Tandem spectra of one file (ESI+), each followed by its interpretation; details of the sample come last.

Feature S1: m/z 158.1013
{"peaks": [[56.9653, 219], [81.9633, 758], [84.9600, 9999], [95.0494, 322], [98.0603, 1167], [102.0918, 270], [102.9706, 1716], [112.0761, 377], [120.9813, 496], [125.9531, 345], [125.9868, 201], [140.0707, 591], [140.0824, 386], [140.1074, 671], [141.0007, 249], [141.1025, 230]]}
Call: No formula scored well. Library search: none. Observed at 3.3 min.

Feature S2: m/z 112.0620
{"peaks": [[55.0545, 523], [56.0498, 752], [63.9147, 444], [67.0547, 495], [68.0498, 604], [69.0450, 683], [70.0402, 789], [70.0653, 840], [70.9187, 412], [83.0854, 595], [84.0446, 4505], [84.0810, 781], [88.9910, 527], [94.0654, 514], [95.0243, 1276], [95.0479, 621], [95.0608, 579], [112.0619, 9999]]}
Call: Ion formula C3H6N5+; adduct and structure open. Observed at 3.5 min.

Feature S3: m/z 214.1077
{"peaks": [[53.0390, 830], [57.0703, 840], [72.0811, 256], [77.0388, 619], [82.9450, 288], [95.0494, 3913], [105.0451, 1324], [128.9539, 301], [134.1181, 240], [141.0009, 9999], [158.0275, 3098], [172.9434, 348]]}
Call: Low-mass fragments fit 105.0451 C6H5N2+, 95.0494 C6H7O+, 77.0388 C6H5+, 57.0703 C4H9+, 53.0390 C4H5+. No formula scored well. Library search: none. Observed at 2.9 min.

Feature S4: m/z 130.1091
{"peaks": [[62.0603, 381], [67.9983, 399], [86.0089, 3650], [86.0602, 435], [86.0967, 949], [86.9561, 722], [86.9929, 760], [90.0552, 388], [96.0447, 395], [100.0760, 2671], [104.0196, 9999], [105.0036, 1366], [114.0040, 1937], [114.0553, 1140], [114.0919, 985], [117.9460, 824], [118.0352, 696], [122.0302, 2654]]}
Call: Low-mass fragments fit 114.0919 C6H12NO+, 100.0760 C5H10NO+, 86.0967 C5H12N+. No formula scored well. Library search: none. Observed at 3.5 min.

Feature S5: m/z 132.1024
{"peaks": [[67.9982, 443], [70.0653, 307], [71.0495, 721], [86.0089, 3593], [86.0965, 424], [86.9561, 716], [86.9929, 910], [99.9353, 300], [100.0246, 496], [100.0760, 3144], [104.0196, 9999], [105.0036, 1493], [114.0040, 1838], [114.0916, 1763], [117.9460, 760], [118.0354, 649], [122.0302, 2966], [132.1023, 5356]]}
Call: Likely formula C6H13NO2 ([M+H]+, ion C6H14NO2+). Much of the strong signal is not assigned to this ion. Observed at 2.9 min.

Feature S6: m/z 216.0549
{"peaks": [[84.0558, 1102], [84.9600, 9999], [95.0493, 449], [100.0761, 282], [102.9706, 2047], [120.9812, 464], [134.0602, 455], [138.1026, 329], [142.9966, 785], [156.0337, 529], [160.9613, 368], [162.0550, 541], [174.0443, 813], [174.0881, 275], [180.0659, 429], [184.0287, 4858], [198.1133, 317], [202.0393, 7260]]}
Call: Likely calcium adduct ion: CaC7H14NO4+. Observed at 3.4 min.

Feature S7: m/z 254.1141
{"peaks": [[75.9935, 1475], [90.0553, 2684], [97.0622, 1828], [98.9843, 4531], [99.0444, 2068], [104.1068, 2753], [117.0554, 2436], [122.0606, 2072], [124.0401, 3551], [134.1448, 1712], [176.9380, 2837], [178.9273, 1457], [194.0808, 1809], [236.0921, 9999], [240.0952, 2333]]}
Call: Best ion formula, uncertain: C11H16N3O4+. Observed at 3.7 min.

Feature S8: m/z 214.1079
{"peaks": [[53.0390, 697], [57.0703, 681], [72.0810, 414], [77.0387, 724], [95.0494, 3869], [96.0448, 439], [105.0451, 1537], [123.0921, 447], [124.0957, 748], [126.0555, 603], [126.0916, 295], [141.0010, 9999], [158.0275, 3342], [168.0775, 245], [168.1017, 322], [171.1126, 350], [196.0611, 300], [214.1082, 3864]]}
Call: Best ion formula, uncertain: C10H16NO4+. The call may need more than this one scan. Much of the strong signal is not assigned to this ion. Observed at 3.3 min.

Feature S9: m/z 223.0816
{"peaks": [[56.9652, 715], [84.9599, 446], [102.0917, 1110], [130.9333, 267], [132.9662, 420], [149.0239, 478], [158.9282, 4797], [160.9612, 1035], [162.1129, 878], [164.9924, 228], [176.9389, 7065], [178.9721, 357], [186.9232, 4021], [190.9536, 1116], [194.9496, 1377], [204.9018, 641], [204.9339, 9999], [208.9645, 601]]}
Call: Likely inorganic or metal-containing ion. Observed at 3.2 min.

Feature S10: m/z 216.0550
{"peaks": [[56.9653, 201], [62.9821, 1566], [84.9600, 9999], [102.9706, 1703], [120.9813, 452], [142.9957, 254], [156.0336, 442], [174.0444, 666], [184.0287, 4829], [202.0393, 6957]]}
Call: Likely calcium adduct ion: CaC7H14NO4+. Observed at 2.8 min.

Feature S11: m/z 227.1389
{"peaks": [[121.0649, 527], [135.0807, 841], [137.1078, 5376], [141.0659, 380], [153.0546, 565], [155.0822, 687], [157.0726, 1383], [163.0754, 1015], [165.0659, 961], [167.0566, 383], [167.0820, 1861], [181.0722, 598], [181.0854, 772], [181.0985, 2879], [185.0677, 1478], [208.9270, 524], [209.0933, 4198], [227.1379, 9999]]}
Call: Low-mass fragments fit 167.0820 C8H11N2O2+, 155.0822 C7H11N2O2+, 153.0546 C8H9O3+, 141.0659 C6H9N2O2+, 137.1078 C8H13N2+, 135.0807 C9H11O+, 121.0649 C8H9O+. No formula scored well. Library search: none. Observed at 3.3 min.

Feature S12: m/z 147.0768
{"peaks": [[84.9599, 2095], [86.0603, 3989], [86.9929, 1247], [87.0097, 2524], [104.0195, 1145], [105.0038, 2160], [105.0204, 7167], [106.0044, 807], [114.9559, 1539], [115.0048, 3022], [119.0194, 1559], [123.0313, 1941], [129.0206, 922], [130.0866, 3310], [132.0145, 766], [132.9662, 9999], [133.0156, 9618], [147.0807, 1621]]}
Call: Ion formula C5H11N2O3+; adduct and structure open. A better scan would help confirm this. Much of the strong signal is not assigned to this ion. Observed at 3.3 min.

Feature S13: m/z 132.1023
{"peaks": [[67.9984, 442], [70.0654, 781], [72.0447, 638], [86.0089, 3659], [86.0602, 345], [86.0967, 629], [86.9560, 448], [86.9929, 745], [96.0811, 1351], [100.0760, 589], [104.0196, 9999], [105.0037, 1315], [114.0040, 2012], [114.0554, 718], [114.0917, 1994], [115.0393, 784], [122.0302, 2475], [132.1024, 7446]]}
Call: Likely formula C6H13NO2 ([M+H]+, ion C6H14NO2+). Much of the strong signal is not assigned to this ion. Observed at 3.3 min.

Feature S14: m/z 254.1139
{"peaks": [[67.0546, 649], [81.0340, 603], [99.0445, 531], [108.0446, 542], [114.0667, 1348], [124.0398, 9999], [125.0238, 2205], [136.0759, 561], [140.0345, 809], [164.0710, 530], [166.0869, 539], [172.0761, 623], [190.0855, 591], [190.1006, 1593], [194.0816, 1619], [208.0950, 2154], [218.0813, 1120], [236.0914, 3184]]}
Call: Low-mass fragments fit 166.0869 C9H12NO2+, 140.0345 C6H6NO3+, 136.0759 C8H10NO+, 125.0238 C6H5O3+, 124.0398 C6H6NO2+, 114.0667 C4H8N3O+, 108.0446 C6H6NO+, 99.0445 C5H7O2+, 81.0340 C5H5O+, 67.0546 C5H7+. No formula scored well. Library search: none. Observed at 3.3 min.

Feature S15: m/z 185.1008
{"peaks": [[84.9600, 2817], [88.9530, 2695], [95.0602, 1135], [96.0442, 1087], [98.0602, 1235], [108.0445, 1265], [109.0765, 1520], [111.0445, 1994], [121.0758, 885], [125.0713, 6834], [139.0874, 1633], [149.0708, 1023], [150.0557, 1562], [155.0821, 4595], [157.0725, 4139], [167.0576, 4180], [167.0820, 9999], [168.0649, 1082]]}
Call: No formula scored well. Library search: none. Observed at 3.5 min.

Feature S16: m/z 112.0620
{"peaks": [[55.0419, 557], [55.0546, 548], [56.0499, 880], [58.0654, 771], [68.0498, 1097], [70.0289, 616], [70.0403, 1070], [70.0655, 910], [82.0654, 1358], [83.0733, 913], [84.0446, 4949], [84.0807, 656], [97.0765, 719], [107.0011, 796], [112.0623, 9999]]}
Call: Likely formula C3H5N5 ([M+H]+, ion C3H6N5+). Observed at 3.0 min.

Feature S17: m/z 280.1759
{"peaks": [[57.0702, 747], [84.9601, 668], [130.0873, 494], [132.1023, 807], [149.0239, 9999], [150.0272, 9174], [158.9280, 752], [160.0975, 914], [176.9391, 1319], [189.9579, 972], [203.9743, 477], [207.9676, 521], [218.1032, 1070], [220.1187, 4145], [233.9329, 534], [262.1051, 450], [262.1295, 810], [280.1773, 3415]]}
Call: Low-mass fragments fit 160.0975 C7H14NO3+, 132.1023 C6H14NO2+, 57.0702 C4H9+. No formula scored well. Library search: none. Observed at 3.3 min.

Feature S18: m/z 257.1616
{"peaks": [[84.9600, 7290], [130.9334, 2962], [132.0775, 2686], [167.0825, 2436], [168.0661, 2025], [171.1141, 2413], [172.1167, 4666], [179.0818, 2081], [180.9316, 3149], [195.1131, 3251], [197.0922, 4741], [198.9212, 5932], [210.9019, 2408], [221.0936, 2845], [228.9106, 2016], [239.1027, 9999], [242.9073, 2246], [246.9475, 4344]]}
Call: Low-mass fragments fit 168.0661 C8H10NO3+. No formula scored well. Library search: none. Observed at 3.3 min.

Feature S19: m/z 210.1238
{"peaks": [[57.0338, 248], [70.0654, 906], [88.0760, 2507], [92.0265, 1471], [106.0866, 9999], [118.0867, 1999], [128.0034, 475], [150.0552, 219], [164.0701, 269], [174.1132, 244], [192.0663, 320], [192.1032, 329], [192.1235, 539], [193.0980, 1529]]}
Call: Precursor loses NH3 to 193.0980. Formula candidates: C10H16N3O2+ (score 0.79, explains 59%). Assuming C10H16N3O2+: fragments: 193.0980 C10H13N2O2+, 118.0867 C5H12NO2+, 106.0866 C4H12NO2+, 88.0760 C4H10NO+, 70.0654 C4H8N+. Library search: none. Observed at 3.6 min.

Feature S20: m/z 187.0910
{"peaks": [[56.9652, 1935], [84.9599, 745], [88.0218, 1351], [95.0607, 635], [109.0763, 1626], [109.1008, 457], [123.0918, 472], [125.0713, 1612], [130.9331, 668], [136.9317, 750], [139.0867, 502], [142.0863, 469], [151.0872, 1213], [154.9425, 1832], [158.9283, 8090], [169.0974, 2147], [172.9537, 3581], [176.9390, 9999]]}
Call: Low-mass fragments fit 139.0867 C7H11N2O+, 125.0713 C6H9N2O+, 109.0763 C6H9N2+, 95.0607 C5H7N2+. No formula scored well. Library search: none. Observed at 3.4 min.

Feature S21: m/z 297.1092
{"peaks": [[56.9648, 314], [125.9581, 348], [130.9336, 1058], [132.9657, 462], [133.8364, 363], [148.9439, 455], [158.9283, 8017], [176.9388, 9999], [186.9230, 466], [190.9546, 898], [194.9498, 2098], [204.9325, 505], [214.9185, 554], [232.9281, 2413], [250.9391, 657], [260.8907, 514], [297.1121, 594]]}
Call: Likely inorganic or metal-containing ion. Observed at 3.6 min.

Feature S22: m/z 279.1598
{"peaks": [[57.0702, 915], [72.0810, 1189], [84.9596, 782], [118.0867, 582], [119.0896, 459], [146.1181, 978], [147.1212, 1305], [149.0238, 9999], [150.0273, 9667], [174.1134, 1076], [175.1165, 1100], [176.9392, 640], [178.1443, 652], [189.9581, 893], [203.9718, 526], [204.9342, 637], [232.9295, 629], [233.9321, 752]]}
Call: Tentatively Dibutyl phthalate, CCCCOC(=O)c1ccccc1C(=O)OCCCC or a related isomer (C16H22O4, [M+H]+). Much of the strong signal is not assigned to this ion. Observed at 3.5 min.

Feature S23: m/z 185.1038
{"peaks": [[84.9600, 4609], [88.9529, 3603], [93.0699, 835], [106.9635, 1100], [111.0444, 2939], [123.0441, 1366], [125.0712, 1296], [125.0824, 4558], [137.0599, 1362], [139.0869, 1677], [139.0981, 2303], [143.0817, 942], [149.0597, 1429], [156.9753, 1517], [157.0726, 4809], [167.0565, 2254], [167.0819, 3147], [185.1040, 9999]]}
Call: Best ion formula, uncertain: C7H13N4O2+. The call may need more than this one scan. Observed at 3.4 min.

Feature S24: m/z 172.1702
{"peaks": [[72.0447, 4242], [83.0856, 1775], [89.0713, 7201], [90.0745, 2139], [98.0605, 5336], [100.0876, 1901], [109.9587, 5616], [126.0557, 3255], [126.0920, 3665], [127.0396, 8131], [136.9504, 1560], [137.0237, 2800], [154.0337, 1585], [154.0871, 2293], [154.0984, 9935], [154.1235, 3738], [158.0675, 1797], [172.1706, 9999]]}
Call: Best ion formula, uncertain: C10H22NO+. A better scan would help confirm this. Observed at 3.6 min.

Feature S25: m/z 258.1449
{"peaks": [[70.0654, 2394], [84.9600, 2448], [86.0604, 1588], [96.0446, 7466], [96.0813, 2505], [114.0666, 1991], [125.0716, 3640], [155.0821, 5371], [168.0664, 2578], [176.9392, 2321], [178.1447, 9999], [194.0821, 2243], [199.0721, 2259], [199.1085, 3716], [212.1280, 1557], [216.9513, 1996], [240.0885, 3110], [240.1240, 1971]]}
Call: Precursor loses C3H9N to 199.0721. Low-mass fragments fit 168.0664 C8H10NO3+, 155.0821 C7H11N2O2+, 125.0716 C6H9N2O+, 114.0666 C4H8N3O+, 96.0813 C6H10N+, 96.0446 C5H6NO+, 86.0604 C4H8NO+, 70.0654 C4H8N+. Often a marker: 70.0654 (proline immonium); isomers are possible. No formula scored well. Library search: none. Observed at 3.3 min.

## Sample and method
Acquired on: Q Exactive
Preparation in this study: Wastewater effluent samples, LC-HRMS/MS on Q Exactive, positive ionisation mode.
Sample: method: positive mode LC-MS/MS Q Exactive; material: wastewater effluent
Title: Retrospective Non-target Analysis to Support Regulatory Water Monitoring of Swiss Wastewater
